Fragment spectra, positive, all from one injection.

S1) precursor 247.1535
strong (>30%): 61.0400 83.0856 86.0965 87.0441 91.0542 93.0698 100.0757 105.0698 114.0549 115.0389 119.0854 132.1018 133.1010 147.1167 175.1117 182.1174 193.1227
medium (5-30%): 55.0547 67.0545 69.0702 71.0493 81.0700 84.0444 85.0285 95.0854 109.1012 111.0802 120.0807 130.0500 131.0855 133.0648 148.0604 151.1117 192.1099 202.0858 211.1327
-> Mass differences fit 2 H2O to 211.1327, 3 H2O to 193.1227. Small ions: 131.0855 C10H11+, 120.0807 C8H10N+, 115.0389 C5H7O3+, 109.1012 C8H13+, 100.0757 C5H10NO+, 95.0854 C7H11+, 87.0441 C4H7O2+, 86.0965 C5H12N+, 85.0285 C4H5O2+, 84.0444 C4H6NO+, 83.0856 C6H11+, 81.0700 C6H9+, 71.0493 C4H7O+, 69.0702 C5H9+, 67.0545 C5H7+, 55.0547 C4H7+. Commonly read as 86.0965 (leucine or isoleucine immonium), 84.0444 (glutamate or glutamine fragment), though other structures fit. Observed at 2.7 min.

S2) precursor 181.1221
strong (>30%): 81.0699 [C6H9+] 93.0698 [C7H9+] 105.0334 121.1010 [C9H13+]
medium (5-30%): 67.0545 [C5H7+] 79.0543 [C6H7+] 95.0490 [C6H7O+] 106.0367 107.0854 [C8H11+] 119.0854 [C9H11+] 121.0647 [C8H9O+] 124.0392 135.0552 135.0803 [C9H11O+] 135.1166 [C10H15+] 145.1010 [C11H13+] 153.0909 [C9H13O2+] 163.1116 [C11H15O+] 181.1218 [C11H17O2+ precursor]
weak (<5%): 91.0541 [C7H7+] 117.0696 [C9H9+] 122.1043
-> Ion formula C11H17O2+; adduct and structure open. Observed at 2.8 min.

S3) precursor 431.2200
strong (>30%): 85.0284 [C4H5O2+] 237.1483 [C14H21O3+] 431.2206 [C20H35N2O6S+ precursor]
medium (5-30%): 60.0812 [C3H10N+] 79.0543 [C6H7+] 84.0808 [C5H10N+] 93.0698 [C7H9+] 107.0854 [C8H11+] 121.1010 [C9H13+] 122.0269 [C3H8NO2S+] 130.0862 [C6H12NO2+] 144.1018 [C7H14NO2+] 149.0960 [C10H13O+] 167.1066 [C10H15O2+] 219.1380 [C14H19O2+] 251.1274 [C14H19O4+]
weak (<5%): 131.0851 [C10H11+] 296.1846 [C16H26NO4+]
-> Ion formula probably C20H35N2O6S+. Observed at 2.7 min.

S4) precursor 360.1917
strong (>30%): 70.0654 [C4H8N+] 86.0965 [C5H12N+] 120.0807 [C8H10N+] 155.1178 [C8H15N2O+] 167.1065 [C10H15O2+] 183.1129 [C9H15N2O2+] 201.1233 [C9H17N2O3+] 213.1233 [C10H17N2O3+] 217.1338 [C13H17N2O+]
medium (5-30%): 69.0702 [C5H9+] 79.0543 [C6H7+] 85.0285 [C4H5O2+] 91.0542 [C7H7+] 93.0699 [C7H9+] 99.0262 107.0854 [C8H11+] 115.0501 [C4H7N2O2+] 116.0706 [C5H10NO2+] 121.1011 [C9H13+] 131.0853 [C10H11+] 132.1018 [C6H14NO2+] 139.1118 [C9H15O+] 149.0960 [C10H13O+] 183.0998 [C8H13N3O2+•] 185.1149 202.1272 229.1184 [C10H17N2O4+] 245.1285 [C14H17N2O2+]
weak (<5%): 60.0812 [C3H10N+] 81.0699 [C6H9+] 95.0853 [C7H11+] 105.0698 [C8H9+] 138.0910 [C8H12NO+] 141.0180 [C6H5O4+] 211.1075 [C10H15N2O3+] 266.1489 [C13H20N3O3+]
-> Likely Phe-Pro-Pro, NC(Cc1ccccc1)C(=O)N1CCCC1C(=O)N1CCCC1C(=O)O or a close isomer (C19H25N3O4, [M+H]+). Likely class: Polypeptides. This scan alone may not settle the call. Observed at 2.7 min.
Chance of each structure for C19H25N3O4 [M+H]+: 0.70 Phe-Pro-Pro, NC(Cc1ccccc1)C(=O)N1CCCC1C(=O)N1CCCC1C(=O)O | 0.30 something else

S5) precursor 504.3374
strong (>30%): 89.0596 [C4H9O2+] 133.0858 [C6H13O3+]
medium (5-30%): 87.0440 [C4H7O2+] 102.0913 103.0389 [C4H7O3+] 114.0661 136.0616 177.1117 [C8H17O4+] 329.1130 459.2813 [C20H43O11+]
weak (<5%): 70.0652 233.1170 [C14H17O3+] 504.3369 [C22H50NO11+ precursor]
-> [M+NH4]+ of C22H46O11; best candidate, uncertain: CCOCCOCCOCCOCCOCCOCCOCCOCCOCCOCCO. Likely class: Organooxygen compounds. Observed at 2.8 min.
Chance of each structure for C22H46O11 [M+NH4]+: 0.60 CCOCCOCCOCCOCCOCCOCCOCCOCCOCCOCCO | 0.03 OCCOCCOCCOCCOCCCCOCCOCCOCCOCCOCCO | 0.37 something else

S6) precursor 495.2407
strong (>30%): 495.2409 [C20H40NaO12+ precursor]
medium (5-30%): 229.1584 [C16H21O+] 437.2357
weak (<5%): 95.0854 [C7H11+] 133.1010 [C10H13+] 159.1168 [C12H15+] 187.1480 [C14H19+] 205.1223 [C13H17O2+] 223.1692 [C14H23O2+] 230.1628 241.1433 [C13H21O4+] 251.1243 267.1199 319.1564
-> Ion formula probably C20H40NaO12+. This scan alone may not settle the call. Observed at 2.8 min.

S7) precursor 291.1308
strong (>30%): 291.1310 [C13H20N2NaO4+ precursor]
medium (5-30%): 122.0270 151.0478 [C5H8N2NaO2+] 152.0318 [C5H7NNaO3+] 169.0583 [C5H10N2NaO3+] 274.1046 [C13H17NNaO4+]
weak (<5%): 61.0400 69.0701 [C5H9+] 81.0700 [C6H9+] 85.0647 [C5H9O+] 93.0698 [C7H9+] 95.0857 [C7H11+] 97.0647 [C6H9O+] 101.0595 [C5H9O2+] 103.0575 107.0853 [C8H11+] 109.0646 [C7H9O+] 121.1009 [C9H13+] 123.0528 [C4H8N2NaO+] 124.0366 [C4H7NNaO2+] 127.0752 [C7H11O2+] 130.0499 [C5H8NO3+] 131.0857 [C10H11+] 133.1011 [C10H13+] 137.0596 [C8H9O2+] 149.0960 [C10H13O+] 159.0918 [C10H11N2+] 159.1165 [C12H15+] 164.0375 167.1072 [C10H15O2+] 173.0809 [C8H13O4+] 191.1062 [C12H15O2+] 195.1371 [C12H19O2+] 219.1388 237.1478 246.1116
-> C13H20N2NaO4+; most likely C13H20N2O4 as [M+Na]+. No structure assigned. Observed at 2.8 min.

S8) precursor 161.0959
strong (>30%): 91.0542 [C7H7+] 100.0755 105.0698 [C8H9+] 117.0697 [C9H9+] 119.0855 [C9H11+] 132.9694 150.9800 161.0959 [C11H13O+ precursor]
medium (5-30%): 55.0183 [C3H3O+] 56.0499 57.0703 [C4H9+] 61.0400 69.0701 [C5H9+] 72.0810 74.0602 76.0394 79.0542 [C6H7+] 85.0649 [C5H9O+] 86.0601 98.0235 98.0600 102.0549 105.0334 [C7H5O+] 114.0912 115.0542 [C9H7+] 116.9744 118.0649 120.0655 128.0620 [C10H8+•] 129.0383 133.0646 [C9H9O+] 133.1012 [C10H13+] 139.0291 142.0861 143.0853 [C11H11+] 144.0653
-> C11H13O+; most likely C11H12O as [M+H]+. No structure assigned. Observed at 2.7 min.

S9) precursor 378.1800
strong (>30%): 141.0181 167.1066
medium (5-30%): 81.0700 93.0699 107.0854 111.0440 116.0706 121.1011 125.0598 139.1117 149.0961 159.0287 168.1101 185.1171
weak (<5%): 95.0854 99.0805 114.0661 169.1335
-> Small ions: 149.0961 C10H13O+, 139.1117 C9H15O+, 125.0598 C7H9O2+, 121.1011 C9H13+, 116.0706 C5H10NO2+, 111.0440 C6H7O2+, 107.0854 C8H11+, 93.0699 C7H9+, 81.0700 C6H9+. Observed at 2.6 min.

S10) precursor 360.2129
strong (>30%): 86.0964 [C5H12N+] 201.1232 [C9H17N2O3+]
medium (5-30%): 70.0654 [C4H8N+] 107.0854 [C8H11+] 132.1018 [C6H14NO2+] 149.0960 [C10H13O+] 155.1178 [C8H15N2O+] 167.1066 [C10H15O2+] 229.1182 [C10H17N2O4+]
weak (<5%): 183.1133 [C9H15N2O2+] 184.0966 [C9H14NO3+] 202.1267 217.1340 [C13H17N2O+]
-> Tentatively Asp-Ile-Ile, CCC(C)C(NC(=O)C(NC(=O)C(N)CC(=O)O)C(C)CC)C(=O)O or a related isomer (C16H29N3O6, [M+H]+). Observed at 2.8 min.

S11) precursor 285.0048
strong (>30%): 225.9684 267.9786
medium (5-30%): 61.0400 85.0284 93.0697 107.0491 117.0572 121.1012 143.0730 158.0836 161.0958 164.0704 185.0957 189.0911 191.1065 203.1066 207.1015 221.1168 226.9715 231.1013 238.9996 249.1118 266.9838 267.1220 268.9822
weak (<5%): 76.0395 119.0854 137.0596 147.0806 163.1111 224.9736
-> Mass differences fit NH3 to 267.9786. Small ions: 107.0491 C7H7O+, 85.0284 C4H5O2+. Observed at 2.7 min.

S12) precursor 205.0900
strong (>30%): 81.0700 [C6H9+] 84.9597 95.0855 [C7H11+] 123.0803 [C8H11O+] 163.0025
medium (5-30%): 60.0448 61.0400 67.0545 [C5H7+] 79.0543 [C6H7+] 81.0336 [C5H5O+] 85.0285 [C4H5O2+] 91.0540 [C7H7+] 93.0699 [C7H9+] 98.9864 99.0803 [C6H11O+] 101.9863 102.9702 105.0697 [C8H9+] 116.9971 117.0698 [C9H9+] 120.9806 131.0856 135.0076 141.0908 [C8H13O2+] 144.9920 145.1011 146.0598 159.0808 159.1167 160.0756 163.0755 181.0132 187.1113 188.0701 203.0333 205.0865
-> Ion formula probably C9H17O3S+. Observed at 2.8 min.

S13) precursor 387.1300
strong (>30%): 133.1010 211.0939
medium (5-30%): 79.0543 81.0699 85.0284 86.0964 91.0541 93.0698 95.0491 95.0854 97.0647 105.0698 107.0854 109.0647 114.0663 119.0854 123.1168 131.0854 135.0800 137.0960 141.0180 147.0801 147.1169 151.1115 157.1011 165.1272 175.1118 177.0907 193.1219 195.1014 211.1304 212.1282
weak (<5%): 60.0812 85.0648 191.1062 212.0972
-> Small ions: 165.1272 C11H17O+, 157.1011 C12H13+, 147.1169 C11H15+, 137.0960 C9H13O+, 133.1010 C10H13+, 131.0854 C10H11+, 123.1168 C9H15+, 119.0854 C9H11+, 109.0647 C7H9O+, 107.0854 C8H11+, 105.0698 C8H9+, 97.0647 C6H9O+, 95.0854 C7H11+, 95.0491 C6H7O+, 93.0698 C7H9+, 91.0541 C7H7+, 86.0964 C5H12N+, 85.0284 C4H5O2+, 81.0699 C6H9+, 79.0543 C6H7+. Commonly read as 91.0541 (benzyl or tropylium), 85.0284 (the acylcarnitine marker), though other structures fit. Observed at 2.7 min.

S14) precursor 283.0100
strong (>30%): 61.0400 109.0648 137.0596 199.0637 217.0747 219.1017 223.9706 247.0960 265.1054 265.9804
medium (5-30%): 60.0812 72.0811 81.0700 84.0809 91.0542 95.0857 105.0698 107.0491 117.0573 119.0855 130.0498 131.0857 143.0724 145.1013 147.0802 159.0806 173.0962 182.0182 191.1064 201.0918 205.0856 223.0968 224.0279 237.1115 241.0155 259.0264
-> Small ions: 107.0491 C7H7O+, 91.0542 C7H7+, 81.0700 C6H9+, 72.0811 C4H10N+, 60.0812 C3H10N+. Commonly read as 91.0542 (benzyl or tropylium), though other structures fit. Observed at 2.7 min.

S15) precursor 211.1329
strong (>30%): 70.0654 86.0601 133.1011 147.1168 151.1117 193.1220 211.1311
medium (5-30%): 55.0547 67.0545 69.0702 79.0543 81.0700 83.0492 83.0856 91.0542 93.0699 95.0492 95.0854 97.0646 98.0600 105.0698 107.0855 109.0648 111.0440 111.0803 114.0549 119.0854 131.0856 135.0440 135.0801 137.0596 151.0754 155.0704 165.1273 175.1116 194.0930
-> Mass differences fit H2O to 193.1220, 2 H2O to 175.1116, C2H4O2 to 151.1117, CH2O2 + H2O to 147.1168. Small ions: 165.1273 C11H17O+, 155.0704 C8H11O3+, 151.1117 C10H15O+, 147.1168 C11H15+, 133.1011 C10H13+, 119.0854 C9H11+, 111.0803 C7H11O+, 111.0440 C6H7O2+, 109.0648 C7H9O+, 107.0855 C8H11+, 105.0698 C8H9+, 97.0646 C6H9O+, 95.0854 C7H11+, 95.0492 C6H7O+, 93.0699 C7H9+, 91.0542 C7H7+, 83.0856 C6H11+, 83.0492 C5H7O+, 81.0700 C6H9+, 79.0543 C6H7+, 69.0702 C5H9+, 67.0545 C5H7+, 55.0547 C4H7+. Commonly read as 91.0542 (benzyl or tropylium), though other structures fit. Observed at 2.7 min.

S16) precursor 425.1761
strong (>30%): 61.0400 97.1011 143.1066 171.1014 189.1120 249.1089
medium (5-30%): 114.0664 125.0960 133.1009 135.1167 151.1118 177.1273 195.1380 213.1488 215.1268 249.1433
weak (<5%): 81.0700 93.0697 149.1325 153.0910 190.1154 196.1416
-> Candidate ion formulas, none certain: C16H29N2O11+, score 0.66. If right, neutral C16H28N2O11, [M+H]+. If C16H29N2O11+: peaks explained: 249.1433 C10H21N2O5+, 249.1089 C9H17N2O6+, 215.1268 C11H19O4+, 213.1488 C12H21O3+, 195.1380 C12H19O2+, 189.1120 C9H17O4+, 177.1273 C12H17O+, 171.1014 C9H15O3+, 153.0910 C9H13O2+, 151.1118 C10H15O+, 149.1325 C11H17+, 143.1066 C8H15O2+, 135.1167 C10H15+, 133.1009 C10H13+, 125.0960 C8H13O+, 97.1011 C7H13+, 93.0697 C7H9+, 81.0700 C6H9+. Observed at 2.7 min.

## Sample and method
Sample origin: Homo sapiens
Acquired on: Q Exactive
Preparation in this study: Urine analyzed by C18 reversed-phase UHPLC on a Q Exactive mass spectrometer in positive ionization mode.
Method: C18 RP-UHPLC positive mode, Q Exactive
Clinical group: healthy
Material: urine
Project: SEED Grants - - Urine
